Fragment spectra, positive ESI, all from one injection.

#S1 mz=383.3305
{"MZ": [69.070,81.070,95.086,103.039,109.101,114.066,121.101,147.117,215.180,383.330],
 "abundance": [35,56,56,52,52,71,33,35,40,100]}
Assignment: The ion is C27H43O+. RT 5.1 min.
Fragment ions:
- 383.330: precursor
- 215.180: C16H23+
- 147.117: C11H15+
- 121.101: C9H13+
- 109.101: C8H13+
- 95.086: C7H11+
- 81.070: C6H9+
- 69.070: C5H9+

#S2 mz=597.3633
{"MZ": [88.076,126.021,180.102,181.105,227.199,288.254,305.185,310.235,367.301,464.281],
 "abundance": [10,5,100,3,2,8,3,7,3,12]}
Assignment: [M+H]+ of C33H48N4O6; best candidate, uncertain: Stercobilinogen, CCC1C(=O)NC(Cc2[nH]c(Cc3[nH]c(CC4NC(=O)C(C)C4CC)c(C)c3CCC(=O)O)c(CCC(=O)O)c2C)C1C. Another ion of the same compound would help confirm this. RT 5.1 min.
Fragment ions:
- 288.254: C16H34NO3+
- 180.102: C10H14NO2+
- 88.076: C4H10NO+

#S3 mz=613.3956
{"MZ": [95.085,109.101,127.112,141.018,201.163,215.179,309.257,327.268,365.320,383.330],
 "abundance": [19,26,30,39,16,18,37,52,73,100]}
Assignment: Ion C33H57O10+, likely [M+H]+ of C33H56O10; structure open. RT 5.2 min.
Fragment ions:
- 383.330: C27H43O+
- 327.268: C23H35O+
- 309.257: C23H33+
- 215.179: C16H23+
- 201.163: C15H21+
- 141.018: C6H5O4+
- 127.112: C8H15O+
- 109.101: C8H13+
- 95.085: C7H11+

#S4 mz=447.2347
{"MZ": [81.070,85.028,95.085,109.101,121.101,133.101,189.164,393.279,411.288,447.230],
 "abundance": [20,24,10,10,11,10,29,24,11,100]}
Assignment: By mass alone: 133.101 C10H13+, 121.101 C9H13+, 109.101 C8H13+, 95.085 C7H11+, 85.028 C4H5O2+, 81.070 C6H9+. RT 5.3 min.

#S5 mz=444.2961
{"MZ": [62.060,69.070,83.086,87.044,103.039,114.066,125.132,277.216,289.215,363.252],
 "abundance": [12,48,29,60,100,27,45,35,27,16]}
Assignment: Best ion formula, uncertain: C23H42NO7+. RT 5.1 min.
Fragment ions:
- 363.252: C22H35O4+ (loss of CH7NO3)
- 277.216: C18H29O2+
- 125.132: C9H17+
- 103.039: C4H7O3+
- 87.044: C4H7O2+
- 83.086: C6H11+
- 69.070: C5H9+

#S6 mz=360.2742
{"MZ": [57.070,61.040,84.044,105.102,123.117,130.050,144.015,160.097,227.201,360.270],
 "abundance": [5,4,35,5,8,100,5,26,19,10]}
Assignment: Best ion formula, uncertain: C19H38NO5+. RT 5.2 min.
Fragment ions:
- 227.201: C14H27O2+
- 160.097: C7H14NO3+
- 130.050: C5H8NO3+
- 123.117: C9H15+
- 84.044: C4H6NO+
- 57.070: C4H9+
Ranked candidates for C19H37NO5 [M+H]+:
- 2-(3-hydroxytetradecylamino)pentanedioic acid, CCCCCCCCCCCC(O)CCNC(CCC(=O)O)C(=O)O (14%)
- 4-amino-5-(3-hydroxytetradecoxy)-5-oxopentanoic acid, CCCCCCCCCCCC(O)CCOC(=O)C(N)CCC(=O)O (4%)
- CCCCCCCC(O)C(CCCCC)OC(=O)CCC(N)C(=O)O (3%)
- CCCCCCCCCC(CCCCO)N(CCC(=O)O)CC(=O)O (3%)
- something else (76%)

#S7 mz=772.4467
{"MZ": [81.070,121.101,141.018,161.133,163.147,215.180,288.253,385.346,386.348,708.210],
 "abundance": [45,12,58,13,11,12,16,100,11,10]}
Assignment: Ion C39H66NO14+, likely [M+NH4]+ of C39H62O14; structure open. RT 5.1 min.
Fragment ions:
- 385.346: C27H45O+
- 288.253: C16H34NO3+
- 215.180: C16H23+
- 163.147: C12H19+
- 161.133: C12H17+
- 141.018: C6H5O4+
- 121.101: C9H13+
- 81.070: C6H9+

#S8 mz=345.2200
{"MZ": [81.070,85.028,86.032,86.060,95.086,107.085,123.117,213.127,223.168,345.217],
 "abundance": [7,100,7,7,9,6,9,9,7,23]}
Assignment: By mass alone: 123.117 C9H15+, 107.085 C8H11+, 95.086 C7H11+, 86.060 C4H8NO+, 85.028 C4H5O2+, 81.070 C6H9+. Formula candidates: C17H33N2O3S+ 0.26. RT 5.1 min.

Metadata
Organism: Homo sapiens
Acquired on: Q Exactive
Preparation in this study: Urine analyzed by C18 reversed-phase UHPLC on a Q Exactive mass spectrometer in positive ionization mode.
Sample metadata: material: urine; method: C18 RP-UHPLC positive mode, Q Exactive; clinical group: healthy
Data set: SEED Grants - - Urine
